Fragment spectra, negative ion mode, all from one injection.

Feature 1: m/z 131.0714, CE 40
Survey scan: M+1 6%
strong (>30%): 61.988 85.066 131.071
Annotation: Ion formula C6H11O3-; adduct and structure open. Retention time: 71 s.

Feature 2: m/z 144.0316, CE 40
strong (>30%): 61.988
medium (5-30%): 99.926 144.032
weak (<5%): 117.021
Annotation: Best ion formula, uncertain: C6H2N5-. Much of the strong signal is not assigned to this ion. The spectrum may be mixed. Retention time: 78 s.

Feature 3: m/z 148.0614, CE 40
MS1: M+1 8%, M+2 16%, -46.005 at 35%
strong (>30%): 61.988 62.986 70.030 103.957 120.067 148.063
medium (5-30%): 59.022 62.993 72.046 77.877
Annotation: Best ion formula, uncertain: C5H10NO4-. This ion alone may not settle the call. Retention time: 83 s.
Assigned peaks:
70.030 C3H4NO- (loss of C2H6O3)
72.046 C3H6NO- (loss of C2H4O3)
120.067 C4H10NO3- (loss of CO)

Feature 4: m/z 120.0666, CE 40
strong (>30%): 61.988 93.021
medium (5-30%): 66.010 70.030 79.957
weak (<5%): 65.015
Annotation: Ion formula C4H10NO3-; adduct and structure open. The spectrum may be mixed. Retention time: 85 s.

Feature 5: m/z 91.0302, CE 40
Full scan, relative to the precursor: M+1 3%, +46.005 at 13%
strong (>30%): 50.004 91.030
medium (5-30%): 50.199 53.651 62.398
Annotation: C5H3N2-; most likely C5H4N2 as [M-H]-. No structure assigned. This scan alone may not settle the call. Retention time: 86 s.
Ranked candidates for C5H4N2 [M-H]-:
Pyrrole-2-carbonitrile, N#Cc1ccc[nH]1 (22%)
1H-pyrrole-3-carbonitrile, N#Cc1cc[nH]c1 (3%)
none of these (75%)
Assigned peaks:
50.004 C3N- (loss of C2H3N)
91.030 precursor

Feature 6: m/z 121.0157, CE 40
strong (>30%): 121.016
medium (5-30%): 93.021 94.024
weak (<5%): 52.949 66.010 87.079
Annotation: Best ion formula, uncertain: C4HN4O-. This scan alone may not settle the call. The spectrum may be mixed. Retention time: 87 s.

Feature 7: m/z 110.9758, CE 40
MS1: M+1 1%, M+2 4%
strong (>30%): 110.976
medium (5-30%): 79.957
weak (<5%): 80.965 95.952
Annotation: [M-H]- of CH4O4S, probably Methyl bisulfate, COS(=O)(=O)O. Retention time: 89 s.
Ranked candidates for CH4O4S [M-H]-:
Methyl bisulfate, COS(=O)(=O)O (81%)
none of these (19%)
Assigned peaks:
80.965 HO3S- (loss of CH2O)
110.976 precursor

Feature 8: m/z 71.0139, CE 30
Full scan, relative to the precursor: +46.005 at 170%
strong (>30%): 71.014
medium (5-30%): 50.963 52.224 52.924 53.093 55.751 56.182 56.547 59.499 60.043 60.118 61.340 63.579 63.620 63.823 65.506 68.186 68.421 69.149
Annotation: Best ion formula, uncertain: C3H3O2-. Much of the strong signal is not assigned to this ion. Retention time: 91 s.

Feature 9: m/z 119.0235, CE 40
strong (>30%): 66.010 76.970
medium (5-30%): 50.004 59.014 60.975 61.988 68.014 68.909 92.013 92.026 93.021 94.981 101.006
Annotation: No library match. No formula scored well. By mass alone: 68.014 C3H2NO-, 59.014 C2H3O2-. The spectrum may be mixed. Retention time: 92 s.

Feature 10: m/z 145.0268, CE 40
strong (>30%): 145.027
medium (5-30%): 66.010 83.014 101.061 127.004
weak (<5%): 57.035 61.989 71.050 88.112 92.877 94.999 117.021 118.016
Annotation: Ion formula C5HN6-; adduct and structure open. This scan alone may not settle the call. The spectrum may be mixed. Retention time: 94 s.

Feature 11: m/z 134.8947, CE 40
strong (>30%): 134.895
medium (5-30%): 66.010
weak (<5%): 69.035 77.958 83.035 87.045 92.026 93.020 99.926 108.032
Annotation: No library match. No formula scored well. Retention time: 95 s.

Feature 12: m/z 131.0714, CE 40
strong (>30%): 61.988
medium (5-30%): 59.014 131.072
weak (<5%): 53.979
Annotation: Ion formula C6H11O3-; adduct and structure open. Much of the strong signal is not assigned to this ion. The spectrum may be mixed. Retention time: 95 s.

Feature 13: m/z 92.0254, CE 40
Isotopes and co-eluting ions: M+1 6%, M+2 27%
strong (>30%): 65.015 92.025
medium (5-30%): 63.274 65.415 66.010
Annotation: C4H2N3-; most likely C4H3N3 as [M-H]-. No structure assigned. Retention time: 96 s.
Assigned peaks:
65.015 C3HN2- (loss of HCN)
92.025 precursor

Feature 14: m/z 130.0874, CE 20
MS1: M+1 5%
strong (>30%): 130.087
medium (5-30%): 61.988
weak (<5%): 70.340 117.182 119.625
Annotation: Ion formula C6H12NO2-; adduct and structure open. This scan alone may not settle the call. Retention time: 98 s.

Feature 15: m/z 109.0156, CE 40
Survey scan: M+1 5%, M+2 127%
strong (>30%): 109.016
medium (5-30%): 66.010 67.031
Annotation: C3HN4O-; most likely C3H2N4O as [M-H]-. No structure assigned. Retention time: 108 s.

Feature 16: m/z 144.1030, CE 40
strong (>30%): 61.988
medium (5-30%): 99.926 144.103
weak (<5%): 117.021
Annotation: Best ion formula, uncertain: C7H14NO2-. Much of the strong signal is not assigned to this ion. The spectrum may be mixed. Retention time: 112 s.

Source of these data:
Instrument: Thermo Orbitrap Exploris 120
Run type: pooled QC
Sample: chromatography: HILIC; Atlantis Premier BEH Z-HILIC Column (2.1 × 100 mm, 1.7 μm); material: Tumor cells
Study: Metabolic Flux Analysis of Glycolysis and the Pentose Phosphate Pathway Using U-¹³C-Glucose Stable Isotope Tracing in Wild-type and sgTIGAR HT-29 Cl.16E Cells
